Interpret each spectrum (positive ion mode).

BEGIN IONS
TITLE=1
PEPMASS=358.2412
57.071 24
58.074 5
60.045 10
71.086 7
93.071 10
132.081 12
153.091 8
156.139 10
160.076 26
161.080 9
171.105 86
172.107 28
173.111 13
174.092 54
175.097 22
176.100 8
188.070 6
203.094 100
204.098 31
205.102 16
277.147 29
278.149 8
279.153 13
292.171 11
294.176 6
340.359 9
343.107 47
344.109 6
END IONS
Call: By mass alone: 132.081 C9H10N+, 93.071 C7H9+, 71.086 C5H11+, 60.045 C2H6NO+, 57.071 C4H9+. No formula scored well. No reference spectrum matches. Eluted at 35.4 min.

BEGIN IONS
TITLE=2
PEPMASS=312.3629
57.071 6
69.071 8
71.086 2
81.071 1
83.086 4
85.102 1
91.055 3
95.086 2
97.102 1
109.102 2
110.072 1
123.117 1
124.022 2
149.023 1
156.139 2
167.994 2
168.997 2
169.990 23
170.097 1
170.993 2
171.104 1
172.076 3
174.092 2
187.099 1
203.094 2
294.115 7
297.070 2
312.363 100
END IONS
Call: The ion is C21H46N+. This scan alone may not settle the call. Eluted at 35.3 min.

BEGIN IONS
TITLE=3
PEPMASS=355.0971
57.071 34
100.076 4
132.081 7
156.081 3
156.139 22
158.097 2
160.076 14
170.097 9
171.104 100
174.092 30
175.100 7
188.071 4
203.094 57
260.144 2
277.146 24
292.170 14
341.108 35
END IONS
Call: By mass alone: 132.081 C9H10N+, 57.071 C4H9+. No formula scored well. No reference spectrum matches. Eluted at 35.3 min.

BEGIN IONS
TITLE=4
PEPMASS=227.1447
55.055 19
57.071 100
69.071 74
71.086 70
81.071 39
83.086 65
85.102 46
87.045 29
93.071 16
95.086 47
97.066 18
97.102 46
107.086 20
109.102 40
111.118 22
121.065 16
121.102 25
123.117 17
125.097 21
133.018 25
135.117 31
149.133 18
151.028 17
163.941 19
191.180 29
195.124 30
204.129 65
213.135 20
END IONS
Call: By mass alone: 149.133 C11H17+, 135.117 C10H15+, 121.102 C9H13+, 121.065 C8H9O+, 109.102 C8H13+, 107.086 C8H11+, 97.066 C6H9O+, 95.086 C7H11+, 93.071 C7H9+, 83.086 C6H11+, 81.071 C6H9+, 69.071 C5H9+, 57.071 C4H9+, 55.055 C4H7+. No formula scored well. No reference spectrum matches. Eluted at 35.3 min.

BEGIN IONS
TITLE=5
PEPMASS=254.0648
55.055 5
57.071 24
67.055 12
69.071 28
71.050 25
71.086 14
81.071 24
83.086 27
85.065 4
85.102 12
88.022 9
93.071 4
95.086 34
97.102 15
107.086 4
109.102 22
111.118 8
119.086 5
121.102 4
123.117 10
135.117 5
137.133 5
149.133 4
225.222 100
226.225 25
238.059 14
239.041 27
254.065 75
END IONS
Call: By mass alone: 95.086 C7H11+, 81.071 C6H9+, 71.086 C5H11+, 71.050 C4H7O+, 69.071 C5H9+, 67.055 C5H7+, 57.071 C4H9+, 55.055 C4H7+. No formula scored well. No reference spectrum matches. Eluted at 35.4 min.

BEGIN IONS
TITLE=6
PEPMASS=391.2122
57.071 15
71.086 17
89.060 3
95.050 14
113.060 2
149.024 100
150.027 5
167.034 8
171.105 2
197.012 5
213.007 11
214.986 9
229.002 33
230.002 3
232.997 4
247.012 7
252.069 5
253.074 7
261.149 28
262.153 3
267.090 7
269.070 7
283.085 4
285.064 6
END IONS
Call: Ion C22H31O6+, likely [M+H]+ of C22H30O6; structure open. Estimated probability 0.77. Eluted at 35.3 min.
Annotated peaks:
  57.071 C4H9+
  71.086 C5H11+
  95.050 C6H7O+
  149.024 C8H5O3+
  167.034 C8H7O4+
  261.149 C16H21O3+

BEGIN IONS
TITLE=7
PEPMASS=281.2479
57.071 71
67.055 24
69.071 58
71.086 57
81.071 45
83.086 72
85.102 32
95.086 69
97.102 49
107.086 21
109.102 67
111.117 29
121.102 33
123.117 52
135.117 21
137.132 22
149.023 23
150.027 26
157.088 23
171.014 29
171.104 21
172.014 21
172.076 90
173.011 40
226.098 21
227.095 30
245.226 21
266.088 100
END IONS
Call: The ion is C18H33O2+. Estimated probability 1.00. Eluted at 35.4 min.
Annotated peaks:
  57.071 C4H9+
  67.055 C5H7+
  69.071 C5H9+
  71.086 C5H11+
  81.071 C6H9+
  83.086 C6H11+
  85.102 C6H13+
  95.086 C7H11+
  97.102 C7H13+
  107.086 C8H11+
  109.102 C8H13+
  111.117 C8H15+
  121.102 C9H13+
  123.117 C9H15+
  135.117 C10H15+

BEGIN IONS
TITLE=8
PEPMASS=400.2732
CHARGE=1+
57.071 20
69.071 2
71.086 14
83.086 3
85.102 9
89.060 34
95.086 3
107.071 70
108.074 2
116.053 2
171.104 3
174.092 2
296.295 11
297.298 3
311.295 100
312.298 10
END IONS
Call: By mass alone: 107.071 C4H11O3+, 89.060 C4H9O2+, 85.102 C6H13+, 71.086 C5H11+, 57.071 C4H9+. Possible markers: 89.060 (polyethylene glycol unit). No formula scored well. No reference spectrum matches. Eluted at 35.3 min.

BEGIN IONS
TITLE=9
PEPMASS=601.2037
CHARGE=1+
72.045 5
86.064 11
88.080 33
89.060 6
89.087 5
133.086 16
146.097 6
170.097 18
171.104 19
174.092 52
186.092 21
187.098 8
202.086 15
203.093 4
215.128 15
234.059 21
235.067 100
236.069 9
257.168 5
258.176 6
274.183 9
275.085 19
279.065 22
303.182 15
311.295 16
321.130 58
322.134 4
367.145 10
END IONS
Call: By mass alone: 146.097 C10H12N+, 89.060 C4H9O2+. No formula scored well. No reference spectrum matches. Eluted at 35.4 min.

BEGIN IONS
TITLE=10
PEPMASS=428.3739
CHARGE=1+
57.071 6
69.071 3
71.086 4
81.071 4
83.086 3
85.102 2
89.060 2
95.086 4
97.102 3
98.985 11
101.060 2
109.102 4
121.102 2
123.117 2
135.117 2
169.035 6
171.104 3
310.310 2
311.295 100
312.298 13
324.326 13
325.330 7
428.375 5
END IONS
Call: Best ion formula, uncertain: C25H50NO4+. Estimated probability 0.67. Eluted at 35.4 min.
Annotated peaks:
  57.071 C4H9+
  71.086 C5H11+
  81.071 C6H9+
  95.086 C7H11+
  109.102 C8H13+
  311.295 C20H39O2+
  428.375 C25H50NO4+ precursor

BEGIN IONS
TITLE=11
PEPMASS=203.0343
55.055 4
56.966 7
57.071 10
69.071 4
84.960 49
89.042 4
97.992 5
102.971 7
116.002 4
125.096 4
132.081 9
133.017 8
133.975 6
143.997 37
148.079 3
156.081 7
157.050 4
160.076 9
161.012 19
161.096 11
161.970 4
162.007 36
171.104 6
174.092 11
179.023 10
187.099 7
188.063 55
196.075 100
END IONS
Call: No formula scored well. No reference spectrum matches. Eluted at 35.3 min.

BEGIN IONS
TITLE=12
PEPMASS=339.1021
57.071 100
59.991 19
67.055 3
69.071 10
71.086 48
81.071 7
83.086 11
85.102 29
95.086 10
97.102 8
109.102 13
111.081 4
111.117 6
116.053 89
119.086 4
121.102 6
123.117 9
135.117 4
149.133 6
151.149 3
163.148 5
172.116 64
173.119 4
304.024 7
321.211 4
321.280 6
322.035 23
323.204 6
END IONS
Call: Ion C16H23N2S3+, likely [M+H]+ of C16H22N2S3; structure open. Estimated probability 0.82. Eluted at 35.4 min.
Annotated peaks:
  57.071 C4H9+
  59.991 CH2NS+
  69.071 C5H9+
  71.086 C5H11+
  81.071 C6H9+
  83.086 C6H11+
  85.102 C6H13+
  95.086 C7H11+
  97.102 C7H13+
  109.102 C8H13+
  111.117 C8H15+
  116.053 C5H10NS+
  121.102 C9H13+
  123.117 C9H15+
  149.133 C11H17+
  163.148 C12H19+
  172.116 C9H18NS+

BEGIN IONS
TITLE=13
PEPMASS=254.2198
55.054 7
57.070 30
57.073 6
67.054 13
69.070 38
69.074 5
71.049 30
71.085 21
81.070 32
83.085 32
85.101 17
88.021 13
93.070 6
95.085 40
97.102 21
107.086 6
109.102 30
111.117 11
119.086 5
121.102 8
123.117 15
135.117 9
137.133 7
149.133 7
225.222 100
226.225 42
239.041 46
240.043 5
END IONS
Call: By mass alone: 71.085 C5H11+, 57.070 C4H9+. No formula scored well. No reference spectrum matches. Eluted at 35.4 min.

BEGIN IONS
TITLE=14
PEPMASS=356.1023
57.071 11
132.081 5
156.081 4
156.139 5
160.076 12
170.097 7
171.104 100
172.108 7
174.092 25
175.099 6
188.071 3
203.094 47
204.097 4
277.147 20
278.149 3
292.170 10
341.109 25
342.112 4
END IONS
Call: By mass alone: 132.081 C9H10N+, 57.071 C4H9+. No formula scored well. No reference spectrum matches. Eluted at 35.4 min.

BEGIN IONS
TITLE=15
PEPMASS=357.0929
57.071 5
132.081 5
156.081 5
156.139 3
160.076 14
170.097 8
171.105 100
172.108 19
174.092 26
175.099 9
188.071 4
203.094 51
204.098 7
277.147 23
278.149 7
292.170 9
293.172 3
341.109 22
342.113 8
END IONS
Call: By mass alone: 132.081 C9H10N+, 57.071 C4H9+. Formula candidates: C14H17N2O9+, score 0.40. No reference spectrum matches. Eluted at 35.4 min.

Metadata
Source given for the study: environmental samples
Method: amino acid targeted analysis
Material: fracking fluid
Data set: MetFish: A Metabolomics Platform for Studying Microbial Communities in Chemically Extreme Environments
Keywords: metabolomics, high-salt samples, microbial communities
